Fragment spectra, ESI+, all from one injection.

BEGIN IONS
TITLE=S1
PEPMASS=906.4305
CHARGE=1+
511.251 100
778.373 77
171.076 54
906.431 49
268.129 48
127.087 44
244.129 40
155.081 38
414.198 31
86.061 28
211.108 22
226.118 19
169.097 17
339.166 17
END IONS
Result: Tentative composition C39H60N11O14+. (p = 0.52). Eluted at 1.2 min.
Peak formulas, by exact mass: 86.061 C4H8NO+; 127.087 C6H11N2O+; 155.081 C7H11N2O2+; 169.097 C8H13N2O2+; 171.076 C7H11N2O3+; 211.108 C10H15N2O3+; 226.118 C10H16N3O3+; 244.129 C10H18N3O4+; 268.129 C12H18N3O4+; 906.431 C39H60N11O14+ precursor

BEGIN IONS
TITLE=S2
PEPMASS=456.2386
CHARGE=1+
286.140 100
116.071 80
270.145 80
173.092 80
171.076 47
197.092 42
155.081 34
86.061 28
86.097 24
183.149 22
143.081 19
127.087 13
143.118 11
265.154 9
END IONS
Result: Fragments with one fitting formula: 173.092 C7H13N2O3+, 171.076 C7H11N2O3+, 143.118 C7H15N2O+, 143.081 C6H11N2O2+, 127.087 C6H11N2O+, 116.071 C5H10NO2+, 86.097 C5H12N+, 86.061 C4H8NO+. Possible markers: 86.097 (leucine or isoleucine immonium). No confident formula. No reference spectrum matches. Eluted at 1.2 min.

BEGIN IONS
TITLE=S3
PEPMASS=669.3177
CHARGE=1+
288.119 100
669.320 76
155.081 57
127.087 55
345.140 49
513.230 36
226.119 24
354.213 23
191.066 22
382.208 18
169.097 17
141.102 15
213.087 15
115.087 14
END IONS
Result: Tentative composition C28H45N8O11+. (p = 0.60). Eluted at 1.2 min.
Peak formulas, by exact mass: 115.087 C5H11N2O+; 127.087 C6H11N2O+; 141.102 C7H13N2O+; 155.081 C7H11N2O2+; 169.097 C8H13N2O2+; 191.066 C6H11N2O5+; 213.087 C9H13N2O4+; 226.119 C10H16N3O3+; 288.119 C11H18N3O6+; 513.230 C21H33N6O9+; 669.320 C28H45N8O11+ precursor

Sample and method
Acquired on: Q Exactive
Run type: medium control
Extract: PPL SPE, not acidified
Medium: iron-free medium
Data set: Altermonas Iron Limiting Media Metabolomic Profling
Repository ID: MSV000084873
